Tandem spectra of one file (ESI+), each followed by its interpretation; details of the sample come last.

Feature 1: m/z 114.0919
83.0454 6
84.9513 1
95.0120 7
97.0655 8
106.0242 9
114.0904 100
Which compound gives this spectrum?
Best ion formula, uncertain: C6H12NO+. It comes off at 48 s.

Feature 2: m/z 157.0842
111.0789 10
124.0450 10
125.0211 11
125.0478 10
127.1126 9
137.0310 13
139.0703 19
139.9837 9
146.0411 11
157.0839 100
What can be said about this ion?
Best ion formula, uncertain: C6H14NaO3+. Another ion of the same compound would help confirm this. It comes off at 51 s.

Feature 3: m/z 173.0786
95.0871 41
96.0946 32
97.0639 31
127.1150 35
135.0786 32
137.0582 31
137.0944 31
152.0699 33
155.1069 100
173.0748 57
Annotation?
Mass differences fit 2 H2O to 137.0582. It comes off at 53 s.

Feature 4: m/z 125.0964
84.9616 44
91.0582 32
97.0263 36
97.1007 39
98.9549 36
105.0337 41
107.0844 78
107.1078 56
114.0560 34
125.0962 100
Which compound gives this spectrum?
Ion formula C8H13O+; adduct and structure open. It comes off at 57 s.

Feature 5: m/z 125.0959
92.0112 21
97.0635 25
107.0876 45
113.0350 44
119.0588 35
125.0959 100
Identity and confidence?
C8H13O+; most likely C8H12O as [M+H]+. No structure assigned. It comes off at 58 s.

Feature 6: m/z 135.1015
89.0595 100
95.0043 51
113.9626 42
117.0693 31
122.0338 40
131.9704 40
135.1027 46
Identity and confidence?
C6H15O3+; most likely C6H14O3 as [M+H]+. No structure assigned. It comes off at 59 s.

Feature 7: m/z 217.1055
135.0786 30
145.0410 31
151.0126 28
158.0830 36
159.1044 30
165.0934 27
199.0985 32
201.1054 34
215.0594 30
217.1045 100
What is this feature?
Unknown. It comes off at 60 s.

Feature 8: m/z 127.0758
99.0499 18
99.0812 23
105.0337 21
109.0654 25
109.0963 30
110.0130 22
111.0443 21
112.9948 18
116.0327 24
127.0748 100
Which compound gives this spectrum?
C7H11O2+; most likely C7H10O2 as [M+H]+. No structure assigned. It comes off at 64 s.

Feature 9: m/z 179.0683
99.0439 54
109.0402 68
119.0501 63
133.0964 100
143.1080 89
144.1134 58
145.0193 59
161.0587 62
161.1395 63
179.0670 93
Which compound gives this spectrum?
Best ion formula, uncertain: C8H12NaO3+. This spectrum alone may not be enough to confirm it. Some main peaks are unassigned, so the spectrum may be mixed. It comes off at 67 s.

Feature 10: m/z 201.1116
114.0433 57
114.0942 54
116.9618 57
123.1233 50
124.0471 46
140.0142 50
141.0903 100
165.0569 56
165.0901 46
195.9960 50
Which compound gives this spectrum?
Best ion formula, uncertain: C10H17O4+. Some main peaks are unassigned, so the spectrum may be mixed. It comes off at 67 s.

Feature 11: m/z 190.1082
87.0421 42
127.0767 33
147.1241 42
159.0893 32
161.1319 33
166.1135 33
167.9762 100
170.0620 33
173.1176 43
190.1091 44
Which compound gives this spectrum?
Best ion formula, uncertain: C8H16NO4+. A better scan would help confirm this. Some main peaks are unassigned, so the spectrum may be mixed. It comes off at 71 s.

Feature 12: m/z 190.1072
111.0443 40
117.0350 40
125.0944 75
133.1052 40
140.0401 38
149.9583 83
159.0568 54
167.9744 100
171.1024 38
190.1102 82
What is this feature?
Unassigned. It comes off at 74 s.

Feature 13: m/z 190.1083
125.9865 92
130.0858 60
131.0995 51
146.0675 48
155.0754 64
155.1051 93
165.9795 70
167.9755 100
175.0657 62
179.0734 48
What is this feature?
Best ion formula, uncertain: C8H16NO4+. A better scan would help confirm this. Some main peaks are unassigned, so the spectrum may be mixed. It comes off at 75 s.

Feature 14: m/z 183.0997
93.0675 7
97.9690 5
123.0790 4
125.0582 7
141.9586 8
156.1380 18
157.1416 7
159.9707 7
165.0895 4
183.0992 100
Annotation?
Best ion formula, uncertain: C6H11N6O+. A better scan would help confirm this. It comes off at 80 s.

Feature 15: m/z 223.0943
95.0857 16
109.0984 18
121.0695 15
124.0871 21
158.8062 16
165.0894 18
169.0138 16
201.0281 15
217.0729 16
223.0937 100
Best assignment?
Best ion formula, uncertain: C10H16NaO4+. Some main peaks are unassigned, so the spectrum may be mixed. It comes off at 80 s.

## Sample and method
Organism or sample type: Homo sapiens
Mass spectrometer: maXis
This injection: material: house floor surface swab
Project: Amazon urbanization skin and environmental samples
